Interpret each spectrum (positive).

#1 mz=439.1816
(101.073,152) (102.054,694)[C4H8NO2+] (110.072,230)[C5H8N3+] (120.081,250)[C8H10N+] (129.066,490)[C5H9N2O2+] (129.098,137) (131.082,197)[C5H11N2O2+] (136.076,936)[C8H10NO+] (138.056,142)[C7H8NO2+] (141.064,313) (159.077,450)[C6H11N2O3+] (165.055,447)[C9H9O3+] (178.131,195) (182.082,1000)[C9H12NO3+] (187.070,278)[C7H11N2O4+] (220.117,186)[C9H18NO5+] (223.154,344) (231.099,135) (247.107,517)[C13H15N2O3+] (251.151,155) (258.108,163)[C10H16N3O5+] (293.113,334)[C14H17N2O5+]
Identity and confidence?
Tentative composition C19H27N4O8+. Observed at 0.7 min.
Candidates for C19H26N4O8 [M+H]+, with the chance of each: Glu-Gln-Tyr, NC(=O)CCC(NC(=O)C(N)CCC(=O)O)C(=O)NC(Cc1ccc(O)cc1)C(=O)O: 7%; CC(NC(=O)CNC(=O)C(N)CCC(=O)O)C(=O)NC(Cc1ccc(O)cc1)C(=O)O (in silico): 6%; Gln-Glu-Tyr, NC(=O)CCC(N)C(=O)NC(CCC(=O)O)C(=O)NC(Cc1ccc(O)cc1)C(=O)O: 4%; other: 83%

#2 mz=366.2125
(110.072,1000)[C5H8N3+] (116.072,115) (120.081,320)[C8H10N+] (136.076,86)[C8H10NO+] (138.066,75)[C6H8N3O+] (144.078,86) (152.070,107)[C8H10NO2+] (156.075,75) (157.095,84) (158.094,98) (162.050,93)[C4H8N3O4+] (169.058,94) (178.133,786)[C10H16N3+] (179.136,82) (207.113,125)[C11H15N2O2+] (209.138,86) (221.077,79) (223.154,649)[C11H19N4O+] (223.192,84)[C12H23N4+] (224.158,95) (251.150,377)[C12H19N4O2+] (281.146,82)
What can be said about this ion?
[M+H]+ of C17H27N5O4; a weak lead is CC(C)CC(NC(=O)C(N)Cc1cnc[nH]1)C(=O)N1CCCC1C(=O)O or something close to it. This scan alone may not settle the call. Observed at 0.7 min.
Candidates for C17H27N5O4 [M+H]+, with the chance of each: CC(C)CC(NC(=O)C(N)Cc1cnc[nH]1)C(=O)N1CCCC1C(=O)O: 36%; CCC(C)C(NC(=O)C(N)Cc1cnc[nH]1)C(=O)N1CCCC1C(=O)O: 13%; other: 51%

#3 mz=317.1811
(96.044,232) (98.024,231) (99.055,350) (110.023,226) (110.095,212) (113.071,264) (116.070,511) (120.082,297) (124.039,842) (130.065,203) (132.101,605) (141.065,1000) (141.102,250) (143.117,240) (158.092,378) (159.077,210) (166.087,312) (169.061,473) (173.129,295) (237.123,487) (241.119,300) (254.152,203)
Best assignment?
Fragments with one fitting formula: 130.065 C9H8N+, 120.082 C8H10N+, 116.070 C5H10NO2+, 113.071 C5H9N2O+, 99.055 C4H7N2O+, 98.024 C4H4NO2+. Observed at 0.8 min.

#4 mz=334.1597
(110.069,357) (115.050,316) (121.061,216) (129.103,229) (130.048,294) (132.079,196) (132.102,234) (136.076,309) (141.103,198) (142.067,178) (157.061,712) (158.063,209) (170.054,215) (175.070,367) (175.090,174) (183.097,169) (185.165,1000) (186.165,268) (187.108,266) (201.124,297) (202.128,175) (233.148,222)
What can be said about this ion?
Fragments with one fitting formula: 170.054 C6H8N3O3+. Observed at 0.8 min.

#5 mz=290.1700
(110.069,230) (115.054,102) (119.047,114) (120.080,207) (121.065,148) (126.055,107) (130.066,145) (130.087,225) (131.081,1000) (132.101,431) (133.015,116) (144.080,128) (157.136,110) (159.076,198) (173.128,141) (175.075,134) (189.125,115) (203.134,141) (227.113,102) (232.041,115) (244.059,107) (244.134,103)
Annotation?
Fragments with one fitting formula: 131.081 C5H11N2O2+, 130.087 C6H12NO2+, 130.066 C9H8N+. Formula candidates: C12H24N3O5+ 0.14. Observed at 0.9 min.

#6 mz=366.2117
(110.071,380)[C5H8N3+] (118.065,131)[C8H8N+] (120.081,177)[C8H10N+] (130.066,116)[C9H8N+] (132.082,186)[C9H10N+] (136.074,108)[C8H10NO+] (144.081,249)[C10H10N+] (146.060,627)[C9H8NO+] (147.062,97) (159.089,97) (166.089,98) (170.061,89)[C11H8NO+] (178.134,418)[C10H16N3+] (179.140,96) (185.162,87) (188.070,1000)[C11H10NO2+] (188.107,86)[C12H14NO+] (189.073,140) (205.097,178)[C11H13N2O2+] (223.155,522)[C11H19N4O+] (229.098,84) (251.151,123)[C12H19N4O2+]
Identity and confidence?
C17H28N5O4+; most likely C17H27N5O4 as [M+H]+. No structure assigned. This scan alone may not settle the call. Observed at 1.1 min.
Candidates for C17H27N5O4 [M+H]+, with the chance of each: CC(C)CC(NC(=O)C(N)Cc1cnc[nH]1)C(=O)N1CCCC1C(=O)O: 32%; CCC(C)C(NC(=O)C(N)Cc1cnc[nH]1)C(=O)N1CCCC1C(=O)O: 12%; other: 56%

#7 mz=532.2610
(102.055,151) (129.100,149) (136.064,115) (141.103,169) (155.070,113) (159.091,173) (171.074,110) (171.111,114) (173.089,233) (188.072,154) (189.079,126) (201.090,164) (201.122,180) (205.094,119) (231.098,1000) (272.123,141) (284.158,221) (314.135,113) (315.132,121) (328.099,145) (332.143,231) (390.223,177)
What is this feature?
Fragments with one fitting formula: 141.103 C7H13N2O+, 102.055 C4H8NO2+. Observed at 1.2 min.

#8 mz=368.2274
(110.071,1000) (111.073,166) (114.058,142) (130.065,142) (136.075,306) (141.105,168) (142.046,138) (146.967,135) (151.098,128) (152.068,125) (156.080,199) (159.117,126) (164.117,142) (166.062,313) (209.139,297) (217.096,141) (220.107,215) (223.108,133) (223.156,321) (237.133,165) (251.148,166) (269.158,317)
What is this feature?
Fragments with one fitting formula: 159.117 C12H15+, 130.065 C9H8N+. Observed at 1.5 min.

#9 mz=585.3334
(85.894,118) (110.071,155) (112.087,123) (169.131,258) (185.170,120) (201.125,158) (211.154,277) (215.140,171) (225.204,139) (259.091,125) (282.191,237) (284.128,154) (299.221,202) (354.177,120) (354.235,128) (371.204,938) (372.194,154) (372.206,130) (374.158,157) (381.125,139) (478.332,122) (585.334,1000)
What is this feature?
No confident match or formula. Observed at 1.6 min.

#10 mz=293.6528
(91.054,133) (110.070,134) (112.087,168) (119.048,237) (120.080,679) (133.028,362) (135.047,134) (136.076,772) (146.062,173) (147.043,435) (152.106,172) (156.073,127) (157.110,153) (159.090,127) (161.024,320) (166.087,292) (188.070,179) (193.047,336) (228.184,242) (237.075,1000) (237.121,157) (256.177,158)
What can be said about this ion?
Unknown. Observed at 1.6 min.

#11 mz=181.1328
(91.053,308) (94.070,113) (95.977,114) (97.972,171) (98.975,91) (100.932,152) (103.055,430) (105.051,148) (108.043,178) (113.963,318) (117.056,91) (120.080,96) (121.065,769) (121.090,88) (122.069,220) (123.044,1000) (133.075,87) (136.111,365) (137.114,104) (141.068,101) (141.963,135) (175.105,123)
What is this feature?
Precursor loses CH3NO to 136.111. Observed at 2.0 min.

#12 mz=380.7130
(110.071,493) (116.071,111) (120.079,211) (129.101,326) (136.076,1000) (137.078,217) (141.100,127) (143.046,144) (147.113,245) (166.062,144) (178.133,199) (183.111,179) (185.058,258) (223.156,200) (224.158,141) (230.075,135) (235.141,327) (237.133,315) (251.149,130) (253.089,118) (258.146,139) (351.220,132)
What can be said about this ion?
Fragments with one fitting formula: 116.071 C5H10NO2+. Observed at 2.0 min.

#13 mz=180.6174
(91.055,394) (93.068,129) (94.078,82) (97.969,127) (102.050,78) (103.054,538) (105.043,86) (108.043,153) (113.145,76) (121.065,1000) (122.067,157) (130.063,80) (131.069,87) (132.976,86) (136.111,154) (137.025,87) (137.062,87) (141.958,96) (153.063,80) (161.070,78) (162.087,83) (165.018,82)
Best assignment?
Unassigned. Observed at 2.1 min.

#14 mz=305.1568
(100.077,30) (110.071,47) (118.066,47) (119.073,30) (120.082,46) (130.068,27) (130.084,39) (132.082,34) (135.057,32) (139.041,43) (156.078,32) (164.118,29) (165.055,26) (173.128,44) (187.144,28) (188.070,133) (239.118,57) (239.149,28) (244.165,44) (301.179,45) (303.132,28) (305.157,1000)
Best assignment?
Fragments with one fitting formula: 120.082 C8H10N+, 118.066 C8H8N+. Observed at 2.2 min.

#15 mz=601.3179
(110.071,66)[C5H8N3+] (141.101,308)[C7H13N2O+] (157.097,182)[C7H13N2O2+] (169.097,305)[C8H13N2O2+] (185.092,282)[C8H13N2O3+] (185.165,136)[C10H21N2O+] (186.097,73) (186.167,85) (201.125,69) (205.081,112) (213.159,219)[C11H21N2O2+] (256.129,192)[C11H18N3O4+] (282.182,56) (284.124,62)[C12H18N3O5+] (300.190,65)[C14H26N3O4+] (302.134,1000)[C12H20N3O6+] (303.139,143) (363.180,60) (371.157,155)[C15H23N4O7+] (389.167,344)[C15H25N4O8+] (390.168,76) (391.186,81)[C20H27N2O6+]
What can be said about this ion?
C26H45N6O10+; most likely C26H44N6O10 as [M+H]+. No structure assigned. Class: Polypeptides. Observed at 2.2 min.

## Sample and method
Organisms in the study include: Homo sapiens, Rattus norvegicus
Instrument: maXis
Preparation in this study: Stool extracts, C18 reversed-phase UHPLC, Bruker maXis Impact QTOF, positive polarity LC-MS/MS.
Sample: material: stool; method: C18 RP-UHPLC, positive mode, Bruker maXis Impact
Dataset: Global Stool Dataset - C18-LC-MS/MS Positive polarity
